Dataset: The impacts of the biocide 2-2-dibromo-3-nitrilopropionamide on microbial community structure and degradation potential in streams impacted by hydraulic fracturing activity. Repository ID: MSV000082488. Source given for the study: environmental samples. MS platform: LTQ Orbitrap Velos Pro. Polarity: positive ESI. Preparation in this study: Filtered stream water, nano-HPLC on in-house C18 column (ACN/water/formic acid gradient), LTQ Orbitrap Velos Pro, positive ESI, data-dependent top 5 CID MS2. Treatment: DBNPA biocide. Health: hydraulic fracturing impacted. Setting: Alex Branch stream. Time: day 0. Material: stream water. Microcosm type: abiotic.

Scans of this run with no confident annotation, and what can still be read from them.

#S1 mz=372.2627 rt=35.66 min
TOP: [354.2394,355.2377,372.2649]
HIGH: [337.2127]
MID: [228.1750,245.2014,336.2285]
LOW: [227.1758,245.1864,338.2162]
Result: Ion formula probably C22H34N3O2+. This scan alone may not settle the call.

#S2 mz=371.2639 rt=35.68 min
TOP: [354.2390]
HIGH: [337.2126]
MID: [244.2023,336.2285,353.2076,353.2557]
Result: Tentatively N'-[6-[(6-amino-6-oxohexanoyl)amino]hexyl]hexanediamide, NC(=O)CCCCC(=O)NCCCCCCNC(=O)CCCCC(N)=O or a related isomer (C18H34N4O4, [M+H]+).
Chance of each structure for C18H34N4O4 [M+H]+: N'-[6-[(6-amino-6-oxohexanoyl)amino]hexyl]hexanediamide, NC(=O)CCCCC(=O)NCCCCCCNC(=O)CCCCC(N)=O, p=39%; something else, p=61%
Peaks: 244.2023 C12H26N3O2+ (C6H9NO2 lost); 336.2285 C18H30N3O3+ (H2O + NH3 lost); 353.2557 C18H33N4O3+ (H2O lost); 354.2390 C18H32N3O4+ (NH3 lost)

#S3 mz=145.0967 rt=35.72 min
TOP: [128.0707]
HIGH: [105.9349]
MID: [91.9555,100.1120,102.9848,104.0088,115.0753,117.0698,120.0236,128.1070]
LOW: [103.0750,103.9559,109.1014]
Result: Likely formula C6H12N2O2 ([M+H]+, ion C6H13N2O2+).
Chance of each structure for C6H12N2O2 [M+H]+: Adipamide, NC(=O)CCCCC(N)=O, p=15%; 3-methylpentanediamide, CC(CC(N)=O)CC(N)=O, p=3%; something else, p=82%
Peaks: 103.0750 C5H11O2+ (CH2N2 lost); 128.0707 C6H10NO2+ (NH3 lost)

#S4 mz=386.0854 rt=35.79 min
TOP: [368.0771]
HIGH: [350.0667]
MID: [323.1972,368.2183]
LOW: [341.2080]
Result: Ion formula probably C19H16NO8+.
Peaks: 350.0667 C19H12NO6+ (2 H2O lost); 368.0771 C19H14NO7+ (H2O lost)

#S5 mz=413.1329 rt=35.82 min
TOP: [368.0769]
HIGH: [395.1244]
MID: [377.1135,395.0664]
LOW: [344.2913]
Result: Losses from the precursor: H2O to 395.1244, C2H7N to 368.0769. No formula scored well. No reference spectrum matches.

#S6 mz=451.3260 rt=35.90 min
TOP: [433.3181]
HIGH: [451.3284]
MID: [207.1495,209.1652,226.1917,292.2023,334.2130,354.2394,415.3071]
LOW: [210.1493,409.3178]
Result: Likely formula C24H42N4O4 ([M+H]+, ion C24H43N4O4+). Likely class: Lactams.
Chance of each structure for C24H42N4O4 [M+H]+: O=C1CCCCC(=O)NCCCCCCNC(=O)CCCCC(=O)NCCCCC=CN1 (in silico), p=17%; something else, p=83%
Peaks: 207.1495 C12H19N2O+; 209.1652 C12H21N2O+; 210.1493 C12H20NO2+; 226.1917 C12H24N3O+; 292.2023 C16H26N3O2+ (C8H17NO2 lost); 334.2130 C18H28N3O3+ (C6H15NO lost); 354.2394 C18H32N3O4+ (C6H11N lost); 409.3178 C22H41N4O3+ (C2H2O lost); 415.3071 C24H39N4O2+ (2 H2O lost); 433.3181 C24H41N4O3+ (H2O lost); 451.3284 C24H43N4O4+ precursor

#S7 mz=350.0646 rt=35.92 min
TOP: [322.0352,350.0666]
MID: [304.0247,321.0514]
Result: Losses from the precursor: C2H4 to 322.0352, C2H6O to 304.0247. Tentative formulas, best first: C11H16N3O8S+, score 0.16. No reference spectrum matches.

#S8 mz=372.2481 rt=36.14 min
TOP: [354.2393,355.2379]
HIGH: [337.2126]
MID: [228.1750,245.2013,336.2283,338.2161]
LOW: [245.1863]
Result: Likely formula C18H33N3O5 ([M+H]+, ion C18H34N3O5+).
Peaks: 228.1750 C16H22N+ (C2H12N2O5 lost); 245.1863 C12H25N2O3+ (C6H9NO2 lost); 245.2013 C16H25N2+ (C2H9NO5 lost); 336.2283 C18H30N3O3+ (2 H2O lost); 337.2126 C18H29N2O4+ (H2O + NH3 lost); 354.2393 C18H32N3O4+ (H2O lost)

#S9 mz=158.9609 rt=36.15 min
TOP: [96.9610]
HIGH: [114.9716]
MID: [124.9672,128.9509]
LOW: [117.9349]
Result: Reads as inorganic or metal-containing ion.

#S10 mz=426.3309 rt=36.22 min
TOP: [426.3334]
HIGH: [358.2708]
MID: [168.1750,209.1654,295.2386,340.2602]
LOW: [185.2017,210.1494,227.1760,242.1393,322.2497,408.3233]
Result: Losses from the precursor: C5H8 to 358.2708. Tentative formulas, best first: C23H44N3O4+, score 0.83. Top candidate: [M+H]+ of C23H43N3O4. Assuming C23H44N3O4+: fragment formulas: 408.3233 C23H42N3O3+, 358.2708 C18H36N3O4+, 340.2602 C18H34N3O3+, 322.2497 C18H32N3O2+, 295.2386 C17H31N2O2+, 242.1393 C12H20NO4+, 227.1760 C12H23N2O2+, 210.1494 C12H20NO2+, 209.1654 C12H21N2O+, 185.2017 C11H25N2+, 168.1750 C11H22N+. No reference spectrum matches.

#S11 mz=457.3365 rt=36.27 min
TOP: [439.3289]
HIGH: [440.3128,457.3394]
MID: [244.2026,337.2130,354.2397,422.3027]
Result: Likely formula C23H44N4O5 ([M+H]+, ion C23H45N4O5+).
Peaks: 244.2026 C12H26N3O2+; 354.2397 C18H32N3O4+ (C5H13NO lost); 422.3027 C23H40N3O4+ (H2O + NH3 lost); 439.3289 C23H43N4O4+ (H2O lost); 440.3128 C23H42N3O5+ (NH3 lost); 457.3394 C23H45N4O5+ precursor

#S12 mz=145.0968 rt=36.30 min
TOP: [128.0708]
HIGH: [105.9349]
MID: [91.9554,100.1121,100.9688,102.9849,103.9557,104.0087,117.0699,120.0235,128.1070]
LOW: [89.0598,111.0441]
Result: Likely formula C6H12N2O2 ([M+H]+, ion C6H13N2O2+).
Chance of each structure for C6H12N2O2 [M+H]+: Adipamide, NC(=O)CCCCC(N)=O, p=15%; 3-methylpentanediamide, CC(CC(N)=O)CC(N)=O, p=3%; something else, p=82%
Peaks: 89.0598 C4H9O2+ (C2H4N2 lost); 128.0708 C6H10NO2+ (NH3 lost)

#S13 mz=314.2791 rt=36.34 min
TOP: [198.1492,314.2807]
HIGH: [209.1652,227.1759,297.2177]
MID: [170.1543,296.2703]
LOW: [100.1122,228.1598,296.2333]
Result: Likely formula C17H35N3O2 ([M+H]+, ion C17H36N3O2+).
Chance of each structure for C17H35N3O2 [M+H]+: CCCCCNC(=O)CCCCC(=O)NCCCCCCN (in silico), p=19%; something else, p=81%
Peaks: 100.1122 C6H14N+; 170.1543 C10H20NO+ (C7H16N2O lost); 198.1492 C11H20NO2+ (C6H16N2 lost); 227.1759 C12H23N2O2+ (C5H13N lost); 296.2703 C17H34N3O+ (H2O lost); 314.2807 C17H36N3O2+ precursor

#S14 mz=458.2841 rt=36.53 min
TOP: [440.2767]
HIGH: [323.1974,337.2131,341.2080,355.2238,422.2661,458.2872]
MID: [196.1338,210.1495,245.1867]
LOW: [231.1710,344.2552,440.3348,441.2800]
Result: Tentative formulas, best first: C22H40N3O7+, score 0.52. Top candidate: [M+H]+ of C22H39N3O7. Assuming C22H40N3O7+: assigned ions: 440.2767 C22H38N3O6+, 422.2661 C22H36N3O5+, 355.2238 C18H31N2O5+, 344.2552 C17H34N3O4+, 341.2080 C17H29N2O5+, 337.2131 C18H29N2O4+, 323.1974 C17H27N2O4+, 245.1867 C12H25N2O3+, 231.1710 C11H23N2O3+, 210.1495 C12H20NO2+, 196.1338 C11H18NO2+. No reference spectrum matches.

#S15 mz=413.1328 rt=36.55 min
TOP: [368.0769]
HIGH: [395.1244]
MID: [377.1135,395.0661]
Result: Losses from the precursor: H2O to 395.1244, C2H7N to 368.0769. Tentative formulas, best first: C21H21N2O7+, score 0.46. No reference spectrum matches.

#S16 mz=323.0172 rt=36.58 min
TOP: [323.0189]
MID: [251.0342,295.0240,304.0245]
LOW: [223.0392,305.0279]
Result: Losses from the precursor: CO to 295.0240. Tentative formulas, best first: C9H11N2O9S+, score 0.12. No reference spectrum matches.

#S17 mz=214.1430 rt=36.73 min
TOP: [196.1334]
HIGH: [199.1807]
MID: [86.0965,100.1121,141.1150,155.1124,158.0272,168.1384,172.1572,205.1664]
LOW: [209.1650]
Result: Likely formula C11H19NO3 ([M+H]+, ion C11H20NO3+).
Chance of each structure for C11H19NO3 [M+H]+: 5-(4-methylpiperidin-1-yl)-5-oxopentanoic acid, CC1CCN(C(=O)CCCC(=O)O)CC1, p=13%; something else, p=87%
Peaks: 86.0965 C5H12N+ (C6H8O3 lost); 100.1121 C6H14N+ (C5H6O3 lost); 168.1384 C10H18NO+ (CH2O2 lost); 196.1334 C11H18NO2+ (H2O lost)

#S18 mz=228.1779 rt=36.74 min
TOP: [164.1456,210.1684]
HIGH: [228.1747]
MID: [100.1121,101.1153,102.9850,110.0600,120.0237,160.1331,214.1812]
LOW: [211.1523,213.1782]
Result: Losses from the precursor: H2O to 210.1684. No formula scored well. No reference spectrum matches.

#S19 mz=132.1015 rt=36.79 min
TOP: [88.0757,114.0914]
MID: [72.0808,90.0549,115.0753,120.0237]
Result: [M+H]+ of C6H13NO2; probably 4-(2-Hydroxyethyl)morpholine, OCCN1CCOCC1 or a near isomer.
Chance of each structure for C6H13NO2 [M+H]+: 4-(2-Hydroxyethyl)morpholine, OCCN1CCOCC1, p=73%; something else, p=27%
Peaks: 72.0808 C4H10N+ (C2H4O2 lost); 88.0757 C4H10NO+ (C2H4O lost); 90.0549 C3H8NO2+ (C3H6 lost); 114.0914 C6H12NO+ (H2O lost); 115.0753 C6H11O2+ (NH3 lost)

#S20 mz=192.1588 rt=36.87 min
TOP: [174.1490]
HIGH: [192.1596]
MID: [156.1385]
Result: Tentatively Triisopropanolamine, CC(O)CN(CC(C)O)CC(C)O (C9H21NO3, [M+H]+). Likely class: Organonitrogen compounds.
Chance of each structure for C9H21NO3 [M+H]+: Triisopropanolamine, CC(O)CN(CC(C)O)CC(C)O, p=53%; something else, p=47%
Peaks: 156.1385 C9H18NO+ (2 H2O lost); 174.1490 C9H20NO2+ (H2O lost); 192.1596 C9H22NO3+ precursor

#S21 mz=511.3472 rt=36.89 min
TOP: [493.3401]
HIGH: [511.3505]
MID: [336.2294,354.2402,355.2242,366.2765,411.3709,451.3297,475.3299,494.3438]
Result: Likely formula C26H46N4O6 ([M+H]+, ion C26H47N4O6+).
Peaks: 336.2294 C18H30N3O3+ (C8H17NO3 lost); 355.2242 C18H31N2O5+ (C8H16N2O lost); 366.2765 C20H36N3O3+ (C6H11NO3 lost); 411.3709 C23H47N4O2+ (C3O4 lost); 451.3297 C24H43N4O4+ (C2H4O2 lost); 475.3299 C26H43N4O4+ (2 H2O lost); 493.3401 C26H45N4O5+ (H2O lost); 511.3505 C26H47N4O6+ precursor

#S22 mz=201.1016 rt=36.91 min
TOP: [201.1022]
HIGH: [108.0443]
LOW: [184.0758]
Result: Tentatively 4,4`-Oxydianiline, Nc1ccc(Oc2ccc(N)cc2)cc1 (C12H12N2O, [M+H]+). Likely class: Benzene and substituted derivatives.
Chance of each structure for C12H12N2O [M+H]+: 4,4`-Oxydianiline, Nc1ccc(Oc2ccc(N)cc2)cc1, p=60%; something else, p=40%
Peaks: 108.0443 C6H6NO+ (C6H7N lost); 184.0758 C12H10NO+ (NH3 lost); 201.1022 C12H13N2O+ precursor

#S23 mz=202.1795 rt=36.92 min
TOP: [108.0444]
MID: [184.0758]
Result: Ion formula probably C11H24NO2+.

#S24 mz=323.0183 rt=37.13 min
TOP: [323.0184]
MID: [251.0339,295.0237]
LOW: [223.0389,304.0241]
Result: Losses from the precursor: CO to 295.0237. Tentative formulas, best first: C9H13N2O7P2+, score 0.32; C12H12NaO7S+, score 0.09. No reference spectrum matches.

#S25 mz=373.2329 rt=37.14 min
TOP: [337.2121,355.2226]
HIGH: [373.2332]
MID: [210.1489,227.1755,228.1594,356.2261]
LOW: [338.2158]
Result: Likely formula C18H32N2O6 ([M+H]+, ion C18H33N2O6+).
Chance of each structure for C18H32N2O6 [M+H]+: O=C(O)CCCCC(=O)NCCCCCCNC(=O)CCCCC(=O)O, p=23%; O=C(O)CCCCCNC(=O)CCCCCNC(=O)CCCCC(=O)O (in silico), p=13%; something else, p=64%
Peaks: 210.1489 C12H20NO2+ (C6H13NO4 lost); 227.1755 C12H23N2O2+ (C6H10O4 lost); 228.1594 C12H22NO3+ (C6H11NO3 lost); 337.2121 C18H29N2O4+ (2 H2O lost); 355.2226 C18H31N2O5+ (H2O lost); 373.2332 C18H33N2O6+ precursor

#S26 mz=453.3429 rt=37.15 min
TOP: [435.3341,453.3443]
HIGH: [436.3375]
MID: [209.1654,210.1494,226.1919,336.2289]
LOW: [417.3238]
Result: Tentatively O=C1CCCCC(=O)NCCCCCCNC(=O)CCCCC(=O)NCCCCCCN1 (C24H44N4O4, [M+H]+). Likely class: Lactams.
Chance of each structure for C24H44N4O4 [M+H]+: O=C1CCCCC(=O)NCCCCCCNC(=O)CCCCC(=O)NCCCCCCN1, p=65%; O=C1CCCCCNC(=O)CCCCCNC(=O)CCCCCNC(=O)CCCCCN1, p=8%; something else, p=27%
Peaks: 209.1654 C12H21N2O+; 210.1494 C12H20NO2+; 226.1919 C12H24N3O+; 336.2289 C18H30N3O3+ (C6H15NO lost); 417.3238 C24H41N4O2+ (2 H2O lost); 435.3341 C24H43N4O3+ (H2O lost); 453.3443 C24H45N4O4+ precursor

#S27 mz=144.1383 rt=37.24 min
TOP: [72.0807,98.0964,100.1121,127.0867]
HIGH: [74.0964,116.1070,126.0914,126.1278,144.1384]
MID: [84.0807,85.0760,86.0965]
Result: Likely formula C8H17NO ([M+H]+, ion C8H18NO+).
Peaks: 72.0807 C4H10N+ (C4H8O lost); 74.0964 C4H12N+ (C4H6O lost); 84.0807 C5H10N+ (C3H8O lost); 86.0965 C5H12N+ (C3H6O lost); 98.0964 C6H12N+ (C2H6O lost); 100.1121 C6H14N+ (C2H4O lost); 116.1070 C6H14NO+ (C2H4 lost); 126.1278 C8H16N+ (H2O lost); 144.1384 C8H18NO+ precursor

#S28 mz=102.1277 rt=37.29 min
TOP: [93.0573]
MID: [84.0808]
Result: Composition C6H16N+; not identified further. Some main peaks are unassigned, so the spectrum may be mixed.

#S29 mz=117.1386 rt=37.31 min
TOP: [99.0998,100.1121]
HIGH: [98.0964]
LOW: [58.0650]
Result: Losses from the precursor: NH3 to 100.1121. No formula scored well. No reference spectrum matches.
